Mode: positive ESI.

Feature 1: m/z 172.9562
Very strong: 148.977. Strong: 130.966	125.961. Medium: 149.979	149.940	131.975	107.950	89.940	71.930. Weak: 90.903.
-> Likely inorganic or metal-containing ion. (p = 0.80). It comes off at 12.2 min.

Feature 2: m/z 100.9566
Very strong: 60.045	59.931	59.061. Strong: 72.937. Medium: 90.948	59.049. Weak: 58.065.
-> No confident formula. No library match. It comes off at 8.4 min.

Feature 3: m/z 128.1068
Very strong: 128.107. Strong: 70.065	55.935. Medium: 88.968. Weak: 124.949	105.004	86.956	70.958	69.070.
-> Ion formula probably C7H14NO+. It comes off at 1.7 min.

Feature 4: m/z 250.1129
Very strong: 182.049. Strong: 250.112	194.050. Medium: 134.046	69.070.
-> Likely N-(3-methylbut-2-enyl)-2-methylsulfanyl-7H-purin-6-amine, CSc1nc(NCC=C(C)C)c2[nH]cnc2n1 (C11H15N5S, [M+H]+). Class: Imidazopyrimidines. (p = 0.74). It comes off at 4.2 min.
Peak assignments: m/z 250.112 precursor; m/z 194.050 C7H8N5S+ loss of C4H8; m/z 182.049 C6H8N5S+ loss of C5H8; m/z 134.046 C5H4N5+ loss of C6H12S; m/z 69.070 C5H9+ loss of C6H7N5S
Structure candidates for C11H15N5S [M+H]+, most likely first: N-(3-methylbut-2-enyl)-2-methylsulfanyl-7H-purin-6-amine, CSc1nc(NCC=C(C)C)c2[nH]cnc2n1: 0.74; not listed: 0.26

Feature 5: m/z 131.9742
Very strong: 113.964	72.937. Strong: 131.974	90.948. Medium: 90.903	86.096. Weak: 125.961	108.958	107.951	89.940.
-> Likely inorganic or metal-containing ion. (p = 0.80). It comes off at 2.2 min.

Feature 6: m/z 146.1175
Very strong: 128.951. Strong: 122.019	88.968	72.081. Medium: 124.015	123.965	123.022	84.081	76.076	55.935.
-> Ion formula C7H16NO2+; adduct and structure open. Much of the strong signal is not assigned to this ion. It comes off at 0.6 min.

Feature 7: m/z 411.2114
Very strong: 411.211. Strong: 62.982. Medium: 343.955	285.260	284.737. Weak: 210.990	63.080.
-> Ion formula probably C24H31N2O2S+. This scan alone may not settle the call. It comes off at 4.0 min.

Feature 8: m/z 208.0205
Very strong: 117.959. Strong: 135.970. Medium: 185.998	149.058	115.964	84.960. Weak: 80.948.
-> Likely inorganic or metal-containing ion. (p = 0.80). It comes off at 8.2 min.

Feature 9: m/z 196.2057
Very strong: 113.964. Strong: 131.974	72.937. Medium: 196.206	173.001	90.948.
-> Likely inorganic or metal-containing ion. (p = 0.80). It comes off at 9.0 min.

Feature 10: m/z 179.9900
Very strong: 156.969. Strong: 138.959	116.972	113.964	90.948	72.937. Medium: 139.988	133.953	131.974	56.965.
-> Likely inorganic or metal-containing ion. (p = 0.80). It comes off at 12.1 min.

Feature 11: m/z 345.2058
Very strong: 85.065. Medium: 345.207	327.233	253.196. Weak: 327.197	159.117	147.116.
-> Ion formula probably C21H29O4+. (p = 0.64). It comes off at 4.0 min.
Peak assignments: m/z 345.207 precursor; m/z 159.117 C12H15+ loss of C9H14O4; m/z 147.116 C11H15+ loss of C10H14O4; m/z 85.065 C5H9O+
Structure candidates for C21H28O4 [M+H]+, most likely first: CC(=O)C1CCC2C3C(O)CC4=CC(=O)CCC4(C)C3C(=O)CC12C: 0.11; CC(=O)C1CCC2C3CCC45OC4C(=O)CCC5(C)C3C(=O)CC12C: 0.07; CC(=O)C1CCC2C3CCC4=CC(=O)CC(O)C4(C)C3C(=O)CC12C: 0.06; not listed: 0.76

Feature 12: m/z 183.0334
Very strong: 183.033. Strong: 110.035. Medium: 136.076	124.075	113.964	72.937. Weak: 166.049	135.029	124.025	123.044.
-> Losses from the precursor: CH4S to 135.029. Fragments with one fitting formula: 123.044 C7H7O2+, 110.035 C4H4N3O+. No confident formula. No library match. It comes off at 0.6 min.

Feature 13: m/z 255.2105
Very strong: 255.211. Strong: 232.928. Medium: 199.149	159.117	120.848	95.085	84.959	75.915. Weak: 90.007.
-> Ion formula C19H27+; adduct and structure open. This scan alone may not settle the call. It comes off at 3.5 min.

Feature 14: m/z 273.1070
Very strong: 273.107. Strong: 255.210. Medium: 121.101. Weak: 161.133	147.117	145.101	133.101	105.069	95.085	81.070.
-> Fragments with one fitting formula: 145.101 C11H13+, 133.101 C10H13+, 121.101 C9H13+, 105.069 C8H9+, 95.085 C7H11+, 81.070 C6H9+. No confident formula. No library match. It comes off at 4.0 min.

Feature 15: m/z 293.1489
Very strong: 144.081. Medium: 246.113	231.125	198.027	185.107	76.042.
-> Likely formula C15H20N2O4 ([M+H]+, ion C15H21N2O4+). This scan alone may not settle the call. (p = 0.75). It comes off at 1.7 min.
Peak assignments: m/z 246.113 C14H16NO3+ loss of CH5NO; m/z 185.107 C12H13N2+ loss of C3H8O4; m/z 144.081 C10H10N+ loss of C5H11NO4
Structure candidates for C15H20N2O4 [M+H]+, most likely first: 2-[2-(1H-indol-3-yl)ethylamino]oxane-3,4,5-triol, OC1COC(NCCc2c[nH]c3ccccc23)C(O)C1O: 0.05; OCC(O)C(O)C(O)C1NCCc2c1[nH]c1ccccc21 (in silico): 0.05; not listed: 0.90

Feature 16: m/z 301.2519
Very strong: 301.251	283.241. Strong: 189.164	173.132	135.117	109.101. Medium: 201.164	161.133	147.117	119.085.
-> Ion formula C21H33O+; adduct and structure open. Class: Steroids and steroid derivatives. (p = 1.00). It comes off at 6.2 min.
Peak assignments: m/z 301.251 precursor; m/z 201.164 C15H21+ loss of C6H12O; m/z 189.164 C14H21+ loss of C7H12O; m/z 173.132 C13H17+ loss of C8H16O; m/z 161.133 C12H17+ loss of C9H16O; m/z 147.117 C11H15+ loss of C10H18O; m/z 135.117 C10H15+ loss of C11H18O; m/z 119.085 C9H11+ loss of C12H22O; m/z 109.101 C8H13+ loss of C13H20O

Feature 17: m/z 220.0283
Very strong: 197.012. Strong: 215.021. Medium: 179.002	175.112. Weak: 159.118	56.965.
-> Likely metal adduct ion. (p = 0.87). It comes off at 2.9 min.

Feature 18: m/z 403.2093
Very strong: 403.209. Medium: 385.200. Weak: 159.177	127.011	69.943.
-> Ion formula probably C21H32NaO6+. It comes off at 3.1 min.

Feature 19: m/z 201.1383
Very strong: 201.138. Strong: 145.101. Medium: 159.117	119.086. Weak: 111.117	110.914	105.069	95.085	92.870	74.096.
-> Likely formula C13H16N2 ([M+H]+, ion C13H17N2+). (p = 0.79). It comes off at 5.2 min.
Peak assignments: m/z 201.138 precursor; m/z 159.117 C12H15+ loss of CH2N2; m/z 145.101 C11H13+ loss of C2H4N2; m/z 119.086 C9H11+ loss of C4H6N2; m/z 105.069 C8H9+ loss of C5H8N2; m/z 95.085 C7H11+ loss of C6H6N2; m/z 74.096 C4H12N+ loss of C9H5N

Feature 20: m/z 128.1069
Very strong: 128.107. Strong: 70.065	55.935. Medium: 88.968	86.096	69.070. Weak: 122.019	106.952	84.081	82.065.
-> Ion formula probably C7H14NO+. (p = 0.78). It comes off at 2.4 min.
Peak assignments: m/z 128.107 precursor; m/z 86.096 C5H12N+ loss of C2H2O; m/z 84.081 C5H10N+ loss of C2H4O; m/z 82.065 C5H8N+ loss of C2H6O; m/z 70.065 C4H8N+ loss of C3H6O; m/z 69.070 C5H9+ loss of C2H5NO

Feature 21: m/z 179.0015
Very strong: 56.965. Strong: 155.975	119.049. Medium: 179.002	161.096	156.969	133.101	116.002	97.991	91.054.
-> Probably not a sample metabolite as such: calcium adduct ion, CaC7H7O3+. (p = 0.52). It comes off at 2.9 min.

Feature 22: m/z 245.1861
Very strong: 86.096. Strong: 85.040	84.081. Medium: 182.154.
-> Tentatively Leucylleucine, CC(C)CC(N)C(=O)NC(CC(C)C)C(=O)O or a related isomer (C12H24N2O3, [M+H]+). (p = 0.65). It comes off at 2.1 min.
Peak assignments: m/z 182.154 C11H20NO+ loss of CH5NO2; m/z 86.096 C5H12N+ loss of C7H13NO3; m/z 85.040 C3H5N2O+ loss of C9H20O2; m/z 84.081 C5H10N+ loss of C7H15NO3
Structure candidates for C12H24N2O3 [M+H]+, most likely first: Leucylleucine, CC(C)CC(N)C(=O)NC(CC(C)C)C(=O)O: 0.11; Isoleucylisoleucine, CCC(C)C(N)C(=O)NC(C(=O)O)C(C)CC: 0.06; H-Leu-Ile-OH, CCC(C)C(NC(=O)C(N)CC(C)C)C(=O)O: 0.06; H-Ile-Leu-OH, CCC(C)C(N)C(=O)NC(CC(C)C)C(=O)O: 0.03; not listed: 0.74

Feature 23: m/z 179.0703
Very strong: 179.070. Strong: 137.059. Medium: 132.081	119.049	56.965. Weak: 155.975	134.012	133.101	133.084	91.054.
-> Likely formula C10H10O3 ([M+H]+, ion C10H11O3+). (p = 0.82). It comes off at 2.6 min.
Peak assignments: m/z 179.070 precursor; m/z 137.059 C8H9O2+ loss of C2H2O; m/z 119.049 C8H7O+ loss of C2H4O2; m/z 91.054 C7H7+ loss of C3H4O3

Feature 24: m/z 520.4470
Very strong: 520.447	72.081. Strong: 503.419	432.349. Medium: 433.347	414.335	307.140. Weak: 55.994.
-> Likely formula C31H57N3O3 ([M+H]+, ion C31H58N3O3+). It comes off at 3.7 min.

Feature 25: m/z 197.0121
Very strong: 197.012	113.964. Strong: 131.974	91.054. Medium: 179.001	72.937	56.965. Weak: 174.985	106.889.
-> Probably not a sample metabolite as such: iron adduct ion, FeC5H9N4O+. (p = 0.70). It comes off at 2.9 min.

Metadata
Source: Rattus
Mass spectrometer: Q Exactive
Preparation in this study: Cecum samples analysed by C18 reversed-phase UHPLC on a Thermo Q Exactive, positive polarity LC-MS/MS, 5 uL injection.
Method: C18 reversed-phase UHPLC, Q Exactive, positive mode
Material: cecum
Data set: SEED - Rat Cecum
